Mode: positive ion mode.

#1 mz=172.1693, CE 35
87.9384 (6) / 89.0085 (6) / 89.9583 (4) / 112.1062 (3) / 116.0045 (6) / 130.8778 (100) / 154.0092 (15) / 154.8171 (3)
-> Best ion formula, uncertain: C10H22NO+. A better scan would help confirm this. Much of the strong signal is not assigned to this ion. Retention 5.1 min.

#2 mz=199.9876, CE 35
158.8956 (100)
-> Reads as inorganic or metal-containing ion. (p = 0.65). Retention 5.1 min.

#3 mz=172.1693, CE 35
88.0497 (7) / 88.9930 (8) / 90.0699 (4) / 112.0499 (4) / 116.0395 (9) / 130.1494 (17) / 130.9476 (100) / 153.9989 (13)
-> Best ion formula, uncertain: C10H22NO+. Much of the strong signal is not assigned to this ion. The spectrum may be mixed. Retention 5.2 min.

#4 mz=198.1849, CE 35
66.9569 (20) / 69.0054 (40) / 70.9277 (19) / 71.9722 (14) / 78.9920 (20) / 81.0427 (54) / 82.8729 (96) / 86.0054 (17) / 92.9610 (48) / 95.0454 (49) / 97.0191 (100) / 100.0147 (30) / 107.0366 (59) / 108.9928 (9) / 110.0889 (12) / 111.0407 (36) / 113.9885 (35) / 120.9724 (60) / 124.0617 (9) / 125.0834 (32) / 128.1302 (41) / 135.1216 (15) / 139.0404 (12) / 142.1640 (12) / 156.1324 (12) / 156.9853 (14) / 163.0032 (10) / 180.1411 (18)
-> Best ion formula, uncertain: C12H24NO+. A better scan would help confirm this. Much of the strong signal is not assigned to this ion. Retention 5.2 min.

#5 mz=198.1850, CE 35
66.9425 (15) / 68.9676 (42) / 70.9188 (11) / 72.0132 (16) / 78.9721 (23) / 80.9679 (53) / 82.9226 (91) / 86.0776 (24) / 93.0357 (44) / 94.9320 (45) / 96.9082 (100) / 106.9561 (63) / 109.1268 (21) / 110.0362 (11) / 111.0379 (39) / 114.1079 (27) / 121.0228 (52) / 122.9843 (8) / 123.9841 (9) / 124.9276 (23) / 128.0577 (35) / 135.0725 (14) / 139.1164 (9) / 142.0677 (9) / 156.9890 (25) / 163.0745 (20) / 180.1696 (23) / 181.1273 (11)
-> Best ion formula, uncertain: C12H24NO+. Much of the strong signal is not assigned to this ion. The spectrum may be mixed. Retention 5.3 min.

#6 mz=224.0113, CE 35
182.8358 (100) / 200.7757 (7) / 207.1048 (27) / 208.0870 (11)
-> Reads as inorganic or metal-containing ion. (p = 0.80) The spectrum may be mixed. Retention 5.3 min.

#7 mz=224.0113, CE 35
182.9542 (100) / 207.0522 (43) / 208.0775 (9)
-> Reads as inorganic or metal-containing ion. A better scan would help confirm this. (p = 0.78) The spectrum may be mixed. Retention 5.3 min.

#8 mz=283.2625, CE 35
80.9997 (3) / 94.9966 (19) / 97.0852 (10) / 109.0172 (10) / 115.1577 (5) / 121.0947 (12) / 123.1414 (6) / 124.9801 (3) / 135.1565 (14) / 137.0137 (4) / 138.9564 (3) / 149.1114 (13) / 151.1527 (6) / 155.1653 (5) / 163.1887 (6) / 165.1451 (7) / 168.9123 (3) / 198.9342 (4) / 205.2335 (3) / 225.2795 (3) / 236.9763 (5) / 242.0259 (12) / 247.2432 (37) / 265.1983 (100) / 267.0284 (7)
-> Best ion formula, uncertain: C18H35O2+. Much of the strong signal is not assigned to this ion. Retention 5.4 min.

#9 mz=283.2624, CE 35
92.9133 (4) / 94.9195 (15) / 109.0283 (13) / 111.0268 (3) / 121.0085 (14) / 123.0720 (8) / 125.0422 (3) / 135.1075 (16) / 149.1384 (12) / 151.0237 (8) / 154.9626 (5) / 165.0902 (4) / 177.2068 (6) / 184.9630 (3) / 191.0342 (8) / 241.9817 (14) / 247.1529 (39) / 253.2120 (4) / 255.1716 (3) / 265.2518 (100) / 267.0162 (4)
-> Best ion formula, uncertain: C18H35O2+. Retention 5.4 min.

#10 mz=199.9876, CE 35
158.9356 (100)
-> Reads as inorganic or metal-containing ion. (p = 0.65). Retention 5.5 min.

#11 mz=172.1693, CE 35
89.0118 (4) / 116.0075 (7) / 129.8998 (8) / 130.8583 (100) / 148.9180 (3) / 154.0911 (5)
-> Best ion formula, uncertain: C10H22NO+. A better scan would help confirm this. Much of the strong signal is not assigned to this ion. The spectrum may be mixed. Retention 5.6 min.

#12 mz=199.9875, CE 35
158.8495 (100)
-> Reads as inorganic or metal-containing ion. (p = 0.65). Retention 5.6 min.

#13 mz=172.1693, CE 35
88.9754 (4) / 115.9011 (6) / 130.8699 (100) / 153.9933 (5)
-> Best ion formula, uncertain: C10H22NO+. A better scan would help confirm this. Much of the strong signal is not assigned to this ion. Retention 5.6 min.

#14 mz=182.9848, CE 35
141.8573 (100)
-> Reads as inorganic or metal-containing ion. A better scan would help confirm this. (p = 0.78). Retention 5.7 min.

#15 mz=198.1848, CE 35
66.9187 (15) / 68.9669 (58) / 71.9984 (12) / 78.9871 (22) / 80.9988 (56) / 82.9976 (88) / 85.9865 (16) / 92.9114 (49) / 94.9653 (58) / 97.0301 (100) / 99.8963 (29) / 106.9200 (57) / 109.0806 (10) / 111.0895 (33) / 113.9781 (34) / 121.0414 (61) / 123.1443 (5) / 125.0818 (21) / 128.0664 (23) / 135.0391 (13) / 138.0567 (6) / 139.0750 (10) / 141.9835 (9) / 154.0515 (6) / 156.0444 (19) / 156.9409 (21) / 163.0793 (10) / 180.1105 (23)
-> Best ion formula, uncertain: C12H24NO+. Much of the strong signal is not assigned to this ion. Retention 5.7 min.

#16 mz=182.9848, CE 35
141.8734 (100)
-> Reads as inorganic or metal-containing ion. A better scan would help confirm this. (p = 0.78). Retention 5.7 min.

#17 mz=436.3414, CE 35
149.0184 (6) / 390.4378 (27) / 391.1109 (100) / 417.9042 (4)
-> Best ion formula, uncertain: C26H46NO4+. Much of the strong signal is not assigned to this ion. Retention 5.8 min.

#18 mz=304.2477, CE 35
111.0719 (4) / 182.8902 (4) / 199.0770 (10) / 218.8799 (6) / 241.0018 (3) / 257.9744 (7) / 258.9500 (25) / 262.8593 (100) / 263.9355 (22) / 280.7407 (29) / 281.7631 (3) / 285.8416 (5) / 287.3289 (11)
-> Best ion formula, uncertain: C16H34NO4+. This ion alone may not settle the call. Much of the strong signal is not assigned to this ion. Retention 5.8 min.

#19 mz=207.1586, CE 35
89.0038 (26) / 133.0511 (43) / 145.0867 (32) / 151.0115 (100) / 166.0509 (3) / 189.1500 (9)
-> Not annotated. Retention 5.9 min.

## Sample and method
Mass spectrometer: LTQ-FT (Thermo Fisher Scientific)
Sample metadata: a blank or control run
Project: LC-MS analysis of parsley
